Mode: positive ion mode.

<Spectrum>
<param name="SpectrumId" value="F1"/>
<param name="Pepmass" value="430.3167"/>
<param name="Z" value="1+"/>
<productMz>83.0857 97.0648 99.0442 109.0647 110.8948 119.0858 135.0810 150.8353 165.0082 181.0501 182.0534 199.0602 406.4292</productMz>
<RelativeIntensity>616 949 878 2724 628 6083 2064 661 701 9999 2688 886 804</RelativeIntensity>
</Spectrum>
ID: Low-mass fragments fit 135.0810 C9H11O+, 119.0858 C9H11+, 109.0647 C7H9O+, 99.0442 C5H7O2+, 97.0648 C6H9O+, 83.0857 C6H11+. Elutes at 7.0 min.

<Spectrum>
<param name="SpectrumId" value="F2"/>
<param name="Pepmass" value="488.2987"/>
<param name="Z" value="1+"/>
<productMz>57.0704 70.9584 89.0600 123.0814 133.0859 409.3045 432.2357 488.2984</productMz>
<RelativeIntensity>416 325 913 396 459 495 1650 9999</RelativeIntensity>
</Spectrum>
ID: Ion formula probably C26H43NNaO6+. This scan alone may not settle the call. Elutes at 7.1 min.
Peak formulas, by exact mass: 488.2984 = C26H43NNaO6+ precursor; 432.2357 = C22H35NNaO6+ (loss of C4H8); 123.0814 = C8H11O+; 57.0704 = C4H9+

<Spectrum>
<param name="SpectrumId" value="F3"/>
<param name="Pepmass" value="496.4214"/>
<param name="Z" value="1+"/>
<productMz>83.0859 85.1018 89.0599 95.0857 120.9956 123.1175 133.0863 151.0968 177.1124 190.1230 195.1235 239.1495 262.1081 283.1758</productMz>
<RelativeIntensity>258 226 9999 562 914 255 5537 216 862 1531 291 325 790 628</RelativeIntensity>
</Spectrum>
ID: C26H58NO7+; most likely C26H54O7 as [M+NH4]+. No structure assigned. Elutes at 7.1 min.
Peak formulas, by exact mass: 283.1758 = C12H27O7+; 190.1230 = C12H16NO+; 95.0857 = C7H11+
Ranked candidates for C26H54O7 [M+NH4]+: 3,6,9,12,15,18-Hexaoxadotriacontan-1-ol, CCCCCCCCCCCCCCOCCOCCOCCOCCOCCOCCO 0.30; CCCCCCCCCCCCC(C)OCCOCCOCCOCCOCCOCCO (in silico) 0.07; not listed 0.63

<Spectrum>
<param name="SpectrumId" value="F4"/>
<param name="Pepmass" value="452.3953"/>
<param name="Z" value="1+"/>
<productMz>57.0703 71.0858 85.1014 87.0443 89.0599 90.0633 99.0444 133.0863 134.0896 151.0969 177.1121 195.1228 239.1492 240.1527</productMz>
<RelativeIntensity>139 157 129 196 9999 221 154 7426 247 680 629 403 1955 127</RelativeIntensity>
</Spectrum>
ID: Likely CCCCCCCCCCCCCCOCCOCCOCCOCCOCCO or a close isomer (C24H50O6, [M+NH4]+). Elutes at 7.1 min.
Peak formulas, by exact mass: 239.1492 = C10H23O6+; 195.1228 = C8H19O5+; 151.0969 = C6H15O4+
Ranked candidates for C24H50O6 [M+NH4]+: CCCCCCCCCCCCCCOCCOCCOCCOCCOCCO 0.74; not listed 0.26

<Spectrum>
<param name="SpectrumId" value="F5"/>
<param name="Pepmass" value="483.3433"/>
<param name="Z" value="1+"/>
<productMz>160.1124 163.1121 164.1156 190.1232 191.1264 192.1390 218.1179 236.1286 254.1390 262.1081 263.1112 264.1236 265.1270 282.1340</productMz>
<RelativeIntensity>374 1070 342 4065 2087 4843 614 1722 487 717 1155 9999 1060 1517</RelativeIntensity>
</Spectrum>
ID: Ion formula probably C26H47N2O6+. Another ion of the same compound would help confirm this. Elutes at 7.1 min.
Peak formulas, by exact mass: 282.1340 = C14H20NO5+; 264.1236 = C14H18NO4+; 262.1081 = C14H16NO4+; 254.1390 = C13H20NO4+; 236.1286 = C13H18NO3+; 218.1179 = C13H16NO2+; 192.1390 = C12H18NO+; 190.1232 = C12H16NO+; 163.1121 = C11H15O+

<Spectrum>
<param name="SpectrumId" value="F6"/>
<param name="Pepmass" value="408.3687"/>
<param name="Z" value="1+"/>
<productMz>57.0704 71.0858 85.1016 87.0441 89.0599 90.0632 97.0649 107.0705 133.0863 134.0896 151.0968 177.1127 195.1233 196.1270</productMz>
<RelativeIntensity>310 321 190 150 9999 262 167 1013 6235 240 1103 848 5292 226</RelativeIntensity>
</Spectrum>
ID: Tentatively 2-[2-[2-(2-tetradecoxyethoxy)ethoxy]ethoxy]ethanol, CCCCCCCCCCCCCCOCCOCCOCCOCCO or a related isomer (C22H46O5, [M+NH4]+). Elutes at 7.1 min.
Peak formulas, by exact mass: 195.1233 = C8H19O5+; 151.0968 = C6H15O4+; 107.0705 = C4H11O3+
Ranked candidates for C22H46O5 [M+NH4]+: 2-[2-[2-(2-tetradecoxyethoxy)ethoxy]ethoxy]ethanol, CCCCCCCCCCCCCCOCCOCCOCCOCCO 0.65; not listed 0.35

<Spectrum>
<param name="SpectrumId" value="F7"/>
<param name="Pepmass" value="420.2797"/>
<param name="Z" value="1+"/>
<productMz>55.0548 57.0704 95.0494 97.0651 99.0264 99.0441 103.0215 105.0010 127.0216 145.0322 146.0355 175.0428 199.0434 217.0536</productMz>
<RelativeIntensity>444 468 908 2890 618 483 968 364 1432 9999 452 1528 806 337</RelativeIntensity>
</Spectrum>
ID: Low-mass fragments fit 97.0651 C6H9O+, 95.0494 C6H7O+. Tentative formulas, best first: C21H42NO5S+ (96% of fragment height). Elutes at 7.1 min.

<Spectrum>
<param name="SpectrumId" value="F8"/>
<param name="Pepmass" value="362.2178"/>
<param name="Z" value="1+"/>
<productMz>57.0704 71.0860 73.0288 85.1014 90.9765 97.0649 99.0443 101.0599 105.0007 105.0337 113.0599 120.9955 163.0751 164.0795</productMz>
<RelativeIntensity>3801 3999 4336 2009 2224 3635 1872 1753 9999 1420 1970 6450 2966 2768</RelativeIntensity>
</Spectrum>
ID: Ion formula probably C17H32NO7+. This scan alone may not settle the call. Elutes at 7.2 min.
Peak formulas, by exact mass: 163.0751 = C10H11O2+ (loss of C7H21NO5); 113.0599 = C6H9O2+; 105.0337 = C7H5O+; 101.0599 = C5H9O2+; 99.0443 = C5H7O2+; 97.0649 = C6H9O+; 85.1014 = C6H13+; 73.0288 = C3H5O2+; 71.0860 = C5H11+; 57.0704 = C4H9+

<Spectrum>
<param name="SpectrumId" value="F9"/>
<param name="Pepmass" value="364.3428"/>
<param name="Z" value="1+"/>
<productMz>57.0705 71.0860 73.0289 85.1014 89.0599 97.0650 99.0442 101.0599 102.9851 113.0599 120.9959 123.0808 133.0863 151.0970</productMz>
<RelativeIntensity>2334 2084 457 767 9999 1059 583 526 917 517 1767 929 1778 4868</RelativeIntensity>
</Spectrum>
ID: Tentatively 2-[2-(2-tetradecoxyethoxy)ethoxy]ethanol, CCCCCCCCCCCCCCOCCOCCOCCO or a related isomer (C20H42O4, [M+NH4]+). Elutes at 7.2 min.
Peak formulas, by exact mass: 151.0970 = C6H15O4+; 123.0808 = C8H11O+; 113.0599 = C6H9O2+; 101.0599 = C5H9O2+; 99.0442 = C5H7O2+; 97.0650 = C6H9O+; 85.1014 = C6H13+; 73.0289 = C3H5O2+; 71.0860 = C5H11+; 57.0705 = C4H9+
Ranked candidates for C20H42O4 [M+NH4]+: 2-[2-(2-tetradecoxyethoxy)ethoxy]ethanol, CCCCCCCCCCCCCCOCCOCCOCCO 0.60; not listed 0.40

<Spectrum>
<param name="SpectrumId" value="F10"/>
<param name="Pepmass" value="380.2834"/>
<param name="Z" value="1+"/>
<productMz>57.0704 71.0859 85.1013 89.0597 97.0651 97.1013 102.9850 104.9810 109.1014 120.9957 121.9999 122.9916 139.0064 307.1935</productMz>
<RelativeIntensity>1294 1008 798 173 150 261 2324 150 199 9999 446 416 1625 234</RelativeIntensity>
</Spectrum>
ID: C19H42NO4S+; most likely C19H38O4S as [M+NH4]+. No structure assigned. Elutes at 7.2 min.
Peak formulas, by exact mass: 139.0064 = C3H7O4S+; 120.9957 = C3H5O3S+; 102.9850 = C3H3O2S+; 85.1013 = C6H13+; 71.0859 = C5H11+; 57.0704 = C4H9+

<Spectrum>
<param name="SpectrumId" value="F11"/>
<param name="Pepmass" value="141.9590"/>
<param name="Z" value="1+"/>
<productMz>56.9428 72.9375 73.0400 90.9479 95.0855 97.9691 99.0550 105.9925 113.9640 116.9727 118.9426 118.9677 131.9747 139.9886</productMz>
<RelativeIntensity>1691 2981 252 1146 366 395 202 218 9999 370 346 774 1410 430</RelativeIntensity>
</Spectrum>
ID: Reads as inorganic or metal-containing ion. Elutes at 7.2 min.

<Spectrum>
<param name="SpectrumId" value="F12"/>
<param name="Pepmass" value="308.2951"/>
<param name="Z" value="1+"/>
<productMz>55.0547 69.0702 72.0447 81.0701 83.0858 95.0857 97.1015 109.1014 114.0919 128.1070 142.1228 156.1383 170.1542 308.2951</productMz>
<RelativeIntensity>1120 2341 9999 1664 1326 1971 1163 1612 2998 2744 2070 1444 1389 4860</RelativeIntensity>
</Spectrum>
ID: Tentatively the lipid FA 18:2 amide of dimethylamine (C20H37NO, [M+H]+). Elutes at 7.3 min.
Peak formulas, by exact mass: 308.2951 = C20H38NO+ precursor; 170.1542 = C10H20NO+ (loss of C10H18); 156.1383 = C9H18NO+ (loss of C11H20); 142.1228 = C8H16NO+ (loss of C12H22); 128.1070 = C7H14NO+ (loss of C13H24); 114.0919 = C6H12NO+ (loss of C14H26); 109.1014 = C8H13+ (loss of C12H25NO); 97.1015 = C7H13+; 95.0857 = C7H11+; 83.0858 = C6H11+; 81.0701 = C6H9+; 72.0447 = C3H6NO+; 69.0702 = C5H9+; 55.0547 = C4H7+

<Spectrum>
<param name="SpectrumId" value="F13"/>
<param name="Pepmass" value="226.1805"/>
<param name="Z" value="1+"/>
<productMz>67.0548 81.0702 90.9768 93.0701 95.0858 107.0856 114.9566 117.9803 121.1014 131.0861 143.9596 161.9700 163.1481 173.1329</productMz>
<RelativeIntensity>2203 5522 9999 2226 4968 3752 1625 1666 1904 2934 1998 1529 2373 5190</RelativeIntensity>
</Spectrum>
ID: The ion is C13H24NO2+. This scan alone may not settle the call. Elutes at 7.3 min.
Peak formulas, by exact mass: 173.1329 = C13H17+ (loss of 2 H2O + NH3); 163.1481 = C12H19+ (loss of CH5NO2); 131.0861 = C10H11+ (loss of C3H13NO2); 121.1014 = C9H13+ (loss of C4H11NO2); 107.0856 = C8H11+ (loss of C5H13NO2); 95.0858 = C7H11+ (loss of C6H13NO2); 93.0701 = C7H9+ (loss of C6H15NO2); 81.0702 = C6H9+ (loss of C7H15NO2); 67.0548 = C5H7+ (loss of C8H17NO2)

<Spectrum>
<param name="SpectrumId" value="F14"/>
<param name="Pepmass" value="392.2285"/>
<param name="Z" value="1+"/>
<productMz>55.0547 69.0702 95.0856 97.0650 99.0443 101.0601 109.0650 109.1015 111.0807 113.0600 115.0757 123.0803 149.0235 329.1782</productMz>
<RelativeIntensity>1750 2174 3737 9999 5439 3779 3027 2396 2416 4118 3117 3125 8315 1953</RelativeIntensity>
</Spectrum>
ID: Ion formula probably C18H34NO8+. Elutes at 7.4 min.
Peak formulas, by exact mass: 149.0235 = C8H5O3+; 123.0803 = C8H11O+; 115.0757 = C6H11O2+; 113.0600 = C6H9O2+; 111.0807 = C7H11O+; 109.1015 = C8H13+; 109.0650 = C7H9O+; 101.0601 = C5H9O2+; 99.0443 = C5H7O2+; 97.0650 = C6H9O+; 95.0856 = C7H11+; 69.0702 = C5H9+; 55.0547 = C4H7+

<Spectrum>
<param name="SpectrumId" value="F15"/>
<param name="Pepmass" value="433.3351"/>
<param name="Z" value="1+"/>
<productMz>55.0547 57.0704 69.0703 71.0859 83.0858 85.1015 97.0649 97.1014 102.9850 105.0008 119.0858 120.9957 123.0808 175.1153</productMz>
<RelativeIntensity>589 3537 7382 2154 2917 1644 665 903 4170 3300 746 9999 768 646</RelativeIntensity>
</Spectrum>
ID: Tentative formulas, best first: C24H49O4S+ (97% of fragment height). If right, neutral C24H48O4S, [M+H]+. Under C24H49O4S+: peaks explained: 175.1153 C9H19OS+, 123.0808 C8H11O+, 120.9957 C3H5O3S+, 119.0858 C9H11+, 105.0008 C3H5O2S+, 102.9850 C3H3O2S+, 97.1014 C7H13+, 97.0649 C6H9O+, 85.1015 C6H13+, 83.0858 C6H11+, 71.0859 C5H11+, 69.0703 C5H9+, 57.0704 C4H9+, 55.0547 C4H7+. Elutes at 7.4 min.

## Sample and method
Source: Homo sapiens
Mass spectrometer: Q Exactive
Preparation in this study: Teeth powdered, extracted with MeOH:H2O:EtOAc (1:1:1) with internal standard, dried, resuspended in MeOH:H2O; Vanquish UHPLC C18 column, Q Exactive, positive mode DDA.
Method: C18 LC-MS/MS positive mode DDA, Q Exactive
Material: tooth crown (enamel and dentin)
Treatment: no bleaching (control)
Project: phase 3 300 human teeth samples
